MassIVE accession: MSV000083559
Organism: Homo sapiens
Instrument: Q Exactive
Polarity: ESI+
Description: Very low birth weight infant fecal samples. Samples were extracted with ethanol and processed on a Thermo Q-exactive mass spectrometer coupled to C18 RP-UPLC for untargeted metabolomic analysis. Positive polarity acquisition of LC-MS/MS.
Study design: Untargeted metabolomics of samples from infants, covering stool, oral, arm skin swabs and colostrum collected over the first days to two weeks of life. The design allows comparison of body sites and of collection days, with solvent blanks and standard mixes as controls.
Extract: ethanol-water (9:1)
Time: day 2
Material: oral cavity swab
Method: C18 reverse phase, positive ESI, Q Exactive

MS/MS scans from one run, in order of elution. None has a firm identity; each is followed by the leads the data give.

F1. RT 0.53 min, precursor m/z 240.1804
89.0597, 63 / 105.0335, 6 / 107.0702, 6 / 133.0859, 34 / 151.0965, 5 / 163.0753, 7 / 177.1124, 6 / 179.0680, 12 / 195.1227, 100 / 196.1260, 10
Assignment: [M+NH4]+ of C10H22O5, probably 3,6,9,12-Tetraoxatetradecan-1-ol, CCOCCOCCOCCOCCO. Class: Organooxygen compounds.
Possible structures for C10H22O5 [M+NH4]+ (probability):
  3,6,9,12-Tetraoxatetradecan-1-ol, CCOCCOCCOCCOCCO (0.72)
  other (0.28)
Assigned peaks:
  89.0597 = C4H9O2+ (C6H17NO3 lost)
  107.0702 = C4H11O3+ (*OCCOCCO)
  151.0965 = C6H15O4+ (*OCCOCCOCCO)
  177.1124 = C8H17O4+ (C2H9NO lost)
  195.1227 = C8H19O5+ (C2H7N lost)

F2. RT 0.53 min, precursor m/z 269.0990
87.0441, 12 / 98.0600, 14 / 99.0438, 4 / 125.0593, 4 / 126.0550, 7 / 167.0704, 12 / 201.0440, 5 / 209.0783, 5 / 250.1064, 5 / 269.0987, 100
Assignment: Ion formula probably C11H18NaO6+. This scan alone may not settle the call.
Assigned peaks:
  87.0441 = C4H7O2+ (C7H11NaO4 lost)
  99.0438 = C5H7O2+ (C6H11NaO4 lost)
  125.0593 = C7H9O2+ (C4H9NaO4 lost)
  167.0704 = C9H11O3+ (C2H7NaO3 lost)
  209.0783 = C9H14NaO4+ (C2H4O2 lost)
  269.0987 = precursor

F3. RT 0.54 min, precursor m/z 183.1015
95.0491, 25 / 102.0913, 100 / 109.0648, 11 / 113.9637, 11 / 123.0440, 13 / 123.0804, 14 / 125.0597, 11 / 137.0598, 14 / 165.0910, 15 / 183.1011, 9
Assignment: Ion formula C10H15O3+; adduct and structure open. Possibly formed in the source. Some main peaks are unassigned, so the spectrum may be mixed.
